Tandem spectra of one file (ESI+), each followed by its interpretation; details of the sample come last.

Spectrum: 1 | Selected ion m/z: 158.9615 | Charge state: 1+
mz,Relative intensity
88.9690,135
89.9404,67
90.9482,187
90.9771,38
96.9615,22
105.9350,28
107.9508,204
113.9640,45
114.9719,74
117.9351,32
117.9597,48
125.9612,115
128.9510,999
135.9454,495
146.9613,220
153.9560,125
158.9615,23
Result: Reads as inorganic or metal-containing ion. (p = 0.80). Retention time: 2.8 min.

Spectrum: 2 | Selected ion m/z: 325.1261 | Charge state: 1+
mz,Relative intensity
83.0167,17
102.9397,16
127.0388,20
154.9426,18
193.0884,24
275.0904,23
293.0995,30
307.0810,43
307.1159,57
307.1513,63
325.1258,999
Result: Losses from the precursor: H2O to 307.1159, CH4O to 293.0995. Best ion formula, uncertain: C14H22NaO7+. A better scan would help confirm this. Retention time: 2.8 min.

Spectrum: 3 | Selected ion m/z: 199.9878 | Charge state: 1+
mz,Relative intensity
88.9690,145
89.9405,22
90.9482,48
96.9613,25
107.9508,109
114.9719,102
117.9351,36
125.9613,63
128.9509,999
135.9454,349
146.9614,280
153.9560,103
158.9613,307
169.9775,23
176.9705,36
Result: Reads as inorganic or metal-containing ion. (p = 0.80). Retention time: 2.9 min.

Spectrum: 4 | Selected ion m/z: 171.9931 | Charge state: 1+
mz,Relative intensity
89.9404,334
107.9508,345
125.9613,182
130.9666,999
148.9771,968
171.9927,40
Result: Reads as inorganic or metal-containing ion. (p = 0.80). Retention time: 2.9 min.

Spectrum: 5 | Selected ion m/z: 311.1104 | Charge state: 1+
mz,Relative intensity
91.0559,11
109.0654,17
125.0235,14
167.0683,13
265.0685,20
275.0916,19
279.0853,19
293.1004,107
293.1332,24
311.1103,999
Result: Losses from the precursor: H2O to 293.1004, CH4O to 279.0853, C2H6O to 265.0685. Best ion formula, uncertain: C13H20NaO7+. (p = 0.86). Retention time: 2.9 min.

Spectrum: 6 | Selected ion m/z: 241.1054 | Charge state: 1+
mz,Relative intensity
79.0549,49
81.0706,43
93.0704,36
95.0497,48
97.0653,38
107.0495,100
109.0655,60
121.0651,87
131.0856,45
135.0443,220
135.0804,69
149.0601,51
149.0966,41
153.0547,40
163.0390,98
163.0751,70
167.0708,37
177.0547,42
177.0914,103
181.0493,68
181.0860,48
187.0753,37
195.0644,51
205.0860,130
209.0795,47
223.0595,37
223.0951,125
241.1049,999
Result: Losses from the precursor: H2O to 223.0951, CH4O to 209.0795, C2H6O to 195.0644, 3 H2O to 187.0753. Best ion formula, uncertain: C10H18NaO5+. This ion alone may not settle the call. (p = 0.78). Retention time: 2.9 min.

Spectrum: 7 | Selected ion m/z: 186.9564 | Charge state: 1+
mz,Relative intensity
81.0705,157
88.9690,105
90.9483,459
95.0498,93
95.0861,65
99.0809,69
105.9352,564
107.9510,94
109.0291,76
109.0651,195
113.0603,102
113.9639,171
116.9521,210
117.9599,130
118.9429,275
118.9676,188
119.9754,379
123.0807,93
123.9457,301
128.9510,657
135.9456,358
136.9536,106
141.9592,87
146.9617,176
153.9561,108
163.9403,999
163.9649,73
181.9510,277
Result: Reads as inorganic or metal-containing ion. (p = 0.80). Retention time: 2.9 min.

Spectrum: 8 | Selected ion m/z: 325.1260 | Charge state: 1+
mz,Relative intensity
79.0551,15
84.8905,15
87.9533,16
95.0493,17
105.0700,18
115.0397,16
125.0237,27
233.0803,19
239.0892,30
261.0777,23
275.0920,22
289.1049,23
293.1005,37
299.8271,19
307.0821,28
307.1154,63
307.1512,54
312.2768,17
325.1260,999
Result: Losses from the precursor: H2O to 307.1154, CH4O to 293.1005, 2 H2O to 289.1049. Assigned ions: 307.1154 C14H20NaO6+, 293.1005 C13H18NaO6+, 239.0892 C10H16NaO5+. Best ion formula, uncertain: C14H22NaO7+. (p = 0.84). Retention time: 2.9 min.

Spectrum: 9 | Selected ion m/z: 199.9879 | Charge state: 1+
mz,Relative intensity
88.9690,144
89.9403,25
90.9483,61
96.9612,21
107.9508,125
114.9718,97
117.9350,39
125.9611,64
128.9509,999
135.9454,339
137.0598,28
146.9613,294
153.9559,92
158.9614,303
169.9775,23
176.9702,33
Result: Reads as inorganic or metal-containing ion. (p = 0.80). Retention time: 3.0 min.

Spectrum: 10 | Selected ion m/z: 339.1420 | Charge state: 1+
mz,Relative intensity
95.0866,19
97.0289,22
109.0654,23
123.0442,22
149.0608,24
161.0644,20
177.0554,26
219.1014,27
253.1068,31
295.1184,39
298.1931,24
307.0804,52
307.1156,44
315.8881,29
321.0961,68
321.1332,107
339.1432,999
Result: Losses from the precursor: H2O to 321.1332, CH4O to 307.1156. Low-mass fragments fit 123.0442 C7H7O2+, 109.0654 C7H9O+, 97.0289 C5H5O2+. No confident formula. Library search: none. Retention time: 3.0 min.

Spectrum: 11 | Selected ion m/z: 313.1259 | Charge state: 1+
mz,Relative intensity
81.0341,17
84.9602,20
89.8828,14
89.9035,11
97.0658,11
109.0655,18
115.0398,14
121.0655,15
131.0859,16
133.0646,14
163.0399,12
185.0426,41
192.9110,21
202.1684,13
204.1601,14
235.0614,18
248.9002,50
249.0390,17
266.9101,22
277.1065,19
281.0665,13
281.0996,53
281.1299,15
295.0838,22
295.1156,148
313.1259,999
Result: Losses from the precursor: H2O to 295.1156, CH4O to 281.0996, 2 H2O to 277.1065. Peaks explained: 295.1156 C13H20NaO6+, 281.0996 C12H18NaO6+. Likely formula C13H22O7 ([M+Na]+, ion C13H22NaO7+). (p = 0.74). Retention time: 3.0 min.

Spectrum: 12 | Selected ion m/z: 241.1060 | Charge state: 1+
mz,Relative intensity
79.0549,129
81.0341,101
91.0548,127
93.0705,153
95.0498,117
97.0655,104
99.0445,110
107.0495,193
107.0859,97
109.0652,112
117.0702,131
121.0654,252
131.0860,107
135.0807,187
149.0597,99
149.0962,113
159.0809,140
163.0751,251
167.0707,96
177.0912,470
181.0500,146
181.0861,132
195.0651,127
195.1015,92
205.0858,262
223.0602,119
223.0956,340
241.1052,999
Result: Losses from the precursor: H2O to 223.0956, 2 H2O to 205.0858, C2H4O2 to 181.0861, CH2O2 + H2O to 177.0912. Low-mass fragments fit 135.0807 C9H11O+, 121.0654 C8H9O+, 117.0702 C9H9+, 107.0495 C7H7O+, 95.0498 C6H7O+, 93.0705 C7H9+, 91.0548 C7H7+, 79.0549 C6H7+. No confident formula. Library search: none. Retention time: 3.0 min.

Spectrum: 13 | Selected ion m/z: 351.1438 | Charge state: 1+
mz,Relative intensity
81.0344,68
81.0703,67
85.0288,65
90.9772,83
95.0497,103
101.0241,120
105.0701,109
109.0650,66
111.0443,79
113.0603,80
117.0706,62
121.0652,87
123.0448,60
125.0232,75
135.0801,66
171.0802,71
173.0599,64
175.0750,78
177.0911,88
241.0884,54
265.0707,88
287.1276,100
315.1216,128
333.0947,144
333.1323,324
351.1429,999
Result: Losses from the precursor: CH2O2 + H2O to 287.1276, C6H12O6 to 171.0802. Best ion formula, uncertain: C18H23O7+. (p = 0.89). Retention time: 3.0 min.

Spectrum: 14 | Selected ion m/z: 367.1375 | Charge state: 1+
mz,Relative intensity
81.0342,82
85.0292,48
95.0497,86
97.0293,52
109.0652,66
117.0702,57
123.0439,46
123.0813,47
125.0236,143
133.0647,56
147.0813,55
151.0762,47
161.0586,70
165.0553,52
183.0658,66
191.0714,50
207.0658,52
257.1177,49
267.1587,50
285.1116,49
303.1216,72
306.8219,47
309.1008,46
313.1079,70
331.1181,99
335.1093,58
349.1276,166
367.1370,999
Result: Losses from the precursor: H2O to 349.1276, 2 H2O to 331.1181, CH2O2 + H2O to 303.1216. Ranked ion formulas (unconfirmed): C18H23O8+ 0.84; C12H24N4O7P+ 0.12. Top candidate: [M+H]+ of C18H22O8. Under C18H23O8+: assigned ions: 349.1276 C18H21O7+, 331.1181 C18H19O6+, 125.0236 C6H5O3+, 95.0497 C6H7O+. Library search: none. Retention time: 3.0 min.

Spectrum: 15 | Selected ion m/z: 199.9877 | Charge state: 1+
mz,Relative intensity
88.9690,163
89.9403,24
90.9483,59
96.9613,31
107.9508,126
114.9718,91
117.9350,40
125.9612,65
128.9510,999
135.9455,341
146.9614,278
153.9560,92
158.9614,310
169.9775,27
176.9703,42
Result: Reads as inorganic or metal-containing ion. (p = 0.80). Retention time: 3.0 min.

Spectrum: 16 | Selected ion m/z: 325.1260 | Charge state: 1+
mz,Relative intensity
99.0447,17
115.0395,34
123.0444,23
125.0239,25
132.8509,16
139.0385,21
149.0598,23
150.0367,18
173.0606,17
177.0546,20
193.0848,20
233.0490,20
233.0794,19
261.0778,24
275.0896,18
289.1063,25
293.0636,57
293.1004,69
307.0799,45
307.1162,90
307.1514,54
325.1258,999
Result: Losses from the precursor: H2O to 307.1162, CH4O to 293.1004, 2 H2O to 289.1063, C5H8O4 to 193.0848. Fragment formulas: 307.1162 C14H20NaO6+, 293.1004 C13H18NaO6+, 125.0239 C6H5O3+, 115.0395 C5H7O3+. Best ion formula, uncertain: C14H22NaO7+. (p = 0.79). Retention time: 3.0 min.

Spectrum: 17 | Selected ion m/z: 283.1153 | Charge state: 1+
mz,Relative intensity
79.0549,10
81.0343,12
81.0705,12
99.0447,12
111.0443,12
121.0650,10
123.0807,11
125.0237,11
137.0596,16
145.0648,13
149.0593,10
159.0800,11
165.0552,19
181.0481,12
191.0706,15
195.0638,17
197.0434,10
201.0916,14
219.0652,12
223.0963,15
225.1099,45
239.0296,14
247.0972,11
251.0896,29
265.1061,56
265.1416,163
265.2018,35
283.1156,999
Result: Losses from the precursor: H2O to 265.1061, CH4O to 251.0896. Main product ions: 265.1061 C12H18NaO5+, 251.0896 C11H16NaO5+, 225.1099 C10H18NaO4+. Best ion formula, uncertain: C12H20NaO6+. Retention time: 3.1 min.

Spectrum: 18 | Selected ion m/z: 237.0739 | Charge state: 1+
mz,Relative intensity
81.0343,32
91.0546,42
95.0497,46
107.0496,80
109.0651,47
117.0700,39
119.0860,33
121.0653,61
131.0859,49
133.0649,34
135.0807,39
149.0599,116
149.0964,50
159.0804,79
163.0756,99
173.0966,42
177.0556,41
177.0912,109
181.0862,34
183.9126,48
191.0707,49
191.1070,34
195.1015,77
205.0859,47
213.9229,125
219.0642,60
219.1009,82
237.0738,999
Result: Losses from the precursor: H2O to 219.0642. Low-mass fragments fit 135.0807 C9H11O+, 121.0653 C8H9O+, 117.0700 C9H9+, 109.0651 C7H9O+, 107.0496 C7H7O+, 95.0497 C6H7O+, 91.0546 C7H7+, 81.0343 C5H5O+. No confident formula. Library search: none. Retention time: 3.1 min.

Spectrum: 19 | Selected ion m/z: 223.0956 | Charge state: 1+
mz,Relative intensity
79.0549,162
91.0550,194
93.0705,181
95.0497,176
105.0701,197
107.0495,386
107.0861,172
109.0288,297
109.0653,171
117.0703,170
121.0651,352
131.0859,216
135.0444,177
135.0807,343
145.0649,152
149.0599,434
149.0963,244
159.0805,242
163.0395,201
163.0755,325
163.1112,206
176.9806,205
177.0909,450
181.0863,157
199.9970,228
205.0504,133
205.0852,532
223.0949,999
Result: Losses from the precursor: H2O to 205.0852, CH2O2 to 177.0909, C2H4O2 to 163.0755, C2H2O3 to 149.0963. Low-mass fragments fit 149.0963 C10H13O+, 135.0807 C9H11O+, 131.0859 C10H11+, 121.0651 C8H9O+, 109.0288 C6H5O2+, 107.0495 C7H7O+, 105.0701 C8H9+, 91.0550 C7H7+. No confident formula. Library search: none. Retention time: 3.1 min.

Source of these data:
Source: Stachytarpheta cayennensis
MS platform: Q Exactive
Preparation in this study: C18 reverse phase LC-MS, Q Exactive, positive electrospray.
Sample: extract: methanol-water (4:1); latitude and longitude as deposited: 21.64 N, 158.07 W; material: plant; method: C18 reverse phase, positive mode, Q Exactive
Title: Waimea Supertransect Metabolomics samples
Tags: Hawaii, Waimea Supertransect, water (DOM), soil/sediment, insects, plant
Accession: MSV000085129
